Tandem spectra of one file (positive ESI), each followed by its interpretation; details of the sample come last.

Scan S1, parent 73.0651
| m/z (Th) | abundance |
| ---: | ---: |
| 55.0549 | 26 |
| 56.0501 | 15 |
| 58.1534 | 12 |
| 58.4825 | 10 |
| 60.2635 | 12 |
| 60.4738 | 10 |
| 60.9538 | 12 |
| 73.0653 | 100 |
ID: Ion formula C4H9O+; adduct and structure open. A better scan would help confirm this. RT 2.1 min.

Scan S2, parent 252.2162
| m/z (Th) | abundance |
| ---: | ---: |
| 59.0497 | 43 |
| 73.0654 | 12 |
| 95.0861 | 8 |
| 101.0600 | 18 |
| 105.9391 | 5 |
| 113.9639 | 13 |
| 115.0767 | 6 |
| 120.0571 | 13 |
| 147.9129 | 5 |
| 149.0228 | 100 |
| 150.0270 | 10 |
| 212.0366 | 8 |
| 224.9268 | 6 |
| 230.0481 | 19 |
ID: Not annotated. RT 2.2 min.

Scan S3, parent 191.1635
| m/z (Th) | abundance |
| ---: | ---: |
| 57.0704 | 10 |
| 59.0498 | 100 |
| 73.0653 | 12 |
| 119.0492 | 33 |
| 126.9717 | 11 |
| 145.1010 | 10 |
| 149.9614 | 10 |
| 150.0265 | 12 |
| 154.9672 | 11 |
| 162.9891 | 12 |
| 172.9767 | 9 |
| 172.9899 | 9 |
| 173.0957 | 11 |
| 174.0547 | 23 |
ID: Likely formula C10H22O3 ([M+H]+, ion C10H23O3+). Some main peaks are unassigned, so the spectrum may be mixed. RT 2.2 min.

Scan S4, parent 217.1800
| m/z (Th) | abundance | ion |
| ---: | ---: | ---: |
| 55.0550 | 4 |  |
| 57.0704 | 5 | C4H9+ loss of C8H16O3 |
| 69.0704 | 100 | C5H9+ loss of C7H16O3 |
| 83.0495 | 11 | C5H7O+ loss of C7H18O2 |
| 89.0602 | 22 |  |
| 111.0443 | 19 |  |
| 111.1168 | 79 | C8H15+ loss of C4H10O3 |
| 129.0543 | 4 |  |
| 129.1274 | 5 | C8H17O+ loss of C4H8O2 |
| 155.0699 | 46 |  |
| 170.9134 | 4 |  |
| 173.0805 | 65 |  |
| 176.9845 | 11 |  |
| 199.0954 | 4 |  |
ID: Likely formula C12H24O3 ([M+H]+, ion C12H25O3+). RT 2.1 min.
Candidates for C12H24O3 [M+H]+, with the chance of each: CC(C)C(=O)OCC(C)(C)C(O)C(C)C (0.27); (1-hydroxy-2,2,4-trimethylpentan-3-yl) 2-methylpropanoate, CC(C)C(=O)OC(C(C)C)C(C)(C)CO (0.05); 3-hydroxy-2,4,4-trimethylpentyl 2-methylpropanoate, CC(C)C(=O)OCC(C)C(O)C(C)(C)C (0.03); none of these (0.65)

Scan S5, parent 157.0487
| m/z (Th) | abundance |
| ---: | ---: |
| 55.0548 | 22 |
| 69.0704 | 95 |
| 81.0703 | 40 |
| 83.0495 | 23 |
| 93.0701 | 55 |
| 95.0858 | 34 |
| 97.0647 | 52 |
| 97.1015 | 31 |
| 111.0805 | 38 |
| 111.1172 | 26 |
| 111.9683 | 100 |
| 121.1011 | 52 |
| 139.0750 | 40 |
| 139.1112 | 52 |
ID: Ion formula C7H9O4+; adduct and structure open. A better scan would help confirm this. Some main peaks are unassigned, so the spectrum may be mixed. RT 2.1 min.

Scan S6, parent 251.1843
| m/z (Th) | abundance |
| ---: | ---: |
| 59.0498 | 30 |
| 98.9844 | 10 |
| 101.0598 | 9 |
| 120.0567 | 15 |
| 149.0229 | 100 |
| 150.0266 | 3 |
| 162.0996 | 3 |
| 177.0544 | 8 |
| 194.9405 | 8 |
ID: Ion formula probably C12H27O5+. This spectrum alone may not be enough to confirm it. Some main peaks are unassigned, so the spectrum may be mixed. RT 2.2 min.

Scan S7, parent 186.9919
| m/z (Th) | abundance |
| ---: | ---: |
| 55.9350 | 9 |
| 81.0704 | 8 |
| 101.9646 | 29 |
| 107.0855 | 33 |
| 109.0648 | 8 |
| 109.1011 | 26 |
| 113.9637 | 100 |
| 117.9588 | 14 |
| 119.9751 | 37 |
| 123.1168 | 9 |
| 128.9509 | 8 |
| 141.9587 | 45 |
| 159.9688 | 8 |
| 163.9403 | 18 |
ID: Likely inorganic or metal-containing ion. RT 2.2 min.

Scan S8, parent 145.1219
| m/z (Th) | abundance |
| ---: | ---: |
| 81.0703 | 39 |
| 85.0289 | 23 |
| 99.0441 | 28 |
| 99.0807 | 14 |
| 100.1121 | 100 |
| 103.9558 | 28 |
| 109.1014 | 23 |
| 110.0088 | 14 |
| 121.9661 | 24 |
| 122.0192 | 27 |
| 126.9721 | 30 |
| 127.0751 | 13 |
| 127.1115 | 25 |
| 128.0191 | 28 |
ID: Likely formula C8H16O2 ([M+H]+, ion C8H17O2+). Some main peaks are unassigned, so the spectrum may be mixed. RT 2.2 min.

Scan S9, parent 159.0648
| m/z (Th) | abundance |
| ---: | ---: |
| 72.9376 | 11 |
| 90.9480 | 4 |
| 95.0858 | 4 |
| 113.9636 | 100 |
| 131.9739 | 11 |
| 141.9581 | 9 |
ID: Likely inorganic or metal-containing ion. RT 2.1 min.

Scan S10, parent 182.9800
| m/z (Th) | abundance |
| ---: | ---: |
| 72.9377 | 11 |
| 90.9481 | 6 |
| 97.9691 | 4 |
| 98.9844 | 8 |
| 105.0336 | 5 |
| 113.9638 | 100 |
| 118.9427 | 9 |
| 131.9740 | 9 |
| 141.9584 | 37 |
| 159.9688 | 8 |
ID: Likely inorganic or metal-containing ion. RT 2.1 min.

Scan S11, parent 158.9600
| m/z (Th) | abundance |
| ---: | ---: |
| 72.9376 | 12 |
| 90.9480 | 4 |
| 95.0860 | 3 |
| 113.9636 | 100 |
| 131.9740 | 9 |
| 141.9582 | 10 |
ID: Likely inorganic or metal-containing ion. RT 2.2 min.

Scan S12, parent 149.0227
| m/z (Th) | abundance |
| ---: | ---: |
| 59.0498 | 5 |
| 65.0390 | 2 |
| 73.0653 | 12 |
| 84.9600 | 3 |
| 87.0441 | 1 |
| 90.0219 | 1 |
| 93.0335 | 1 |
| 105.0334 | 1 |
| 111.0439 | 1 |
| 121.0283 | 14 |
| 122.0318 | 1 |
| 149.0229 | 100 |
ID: Ion formula C8H5O3+; adduct and structure open. RT 2.0 min.

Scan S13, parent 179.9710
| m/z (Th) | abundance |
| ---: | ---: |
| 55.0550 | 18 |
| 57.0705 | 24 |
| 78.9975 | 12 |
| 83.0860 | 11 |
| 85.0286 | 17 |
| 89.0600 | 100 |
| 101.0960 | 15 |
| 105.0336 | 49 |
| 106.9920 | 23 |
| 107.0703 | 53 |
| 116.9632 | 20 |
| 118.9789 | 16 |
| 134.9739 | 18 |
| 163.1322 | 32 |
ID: Likely inorganic or metal-containing ion. A better scan would help confirm this. RT 2.0 min.

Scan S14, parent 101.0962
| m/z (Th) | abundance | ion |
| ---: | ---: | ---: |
| 53.0392 | 4 | C4H5+ loss of C2H8O |
| 55.0550 | 100 | C4H7+ loss of C2H6O |
| 56.9654 | 6 |  |
| 57.0704 | 6 | C4H9+ loss of C2H4O |
| 58.0658 | 4 |  |
| 59.0498 | 45 | C3H7O+ loss of C3H6 |
| 72.0815 | 3 |  |
| 72.9173 | 3 |  |
| 74.0605 | 13 |  |
| 74.0968 | 16 |  |
| 83.0497 | 80 |  |
ID: Likely formula C6H12O ([M+H]+, ion C6H13O+). A better scan would help confirm this. RT 2.0 min.
Candidates for C6H12O [M+H]+, with the chance of each: 3-Hexen-1-ol, CCC=CCCO (0.24); 1-hexen-3-ol, C=CC(O)CCC (0.06); Methyl isobutyl ketone, CC(=O)CC(C)C (0.06); 3-Methyl-1-penten-3-ol, C=CC(C)(O)CC (0.05); none of these (0.59)

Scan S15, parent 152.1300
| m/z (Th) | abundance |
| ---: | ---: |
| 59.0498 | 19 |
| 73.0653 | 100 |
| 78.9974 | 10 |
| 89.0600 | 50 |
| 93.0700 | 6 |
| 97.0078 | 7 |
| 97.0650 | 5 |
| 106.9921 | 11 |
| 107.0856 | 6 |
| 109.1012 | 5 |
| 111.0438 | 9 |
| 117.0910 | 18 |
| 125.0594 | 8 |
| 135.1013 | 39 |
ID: By mass alone: 109.1012 C8H13+, 107.0856 C8H11+, 93.0700 C7H9+. RT 2.2 min.

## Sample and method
Organisms in the study include: Bacteria, Fungi
Instrument: Q Exactive Plus
Setting: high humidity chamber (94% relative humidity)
Material: building material coupon swab
Title: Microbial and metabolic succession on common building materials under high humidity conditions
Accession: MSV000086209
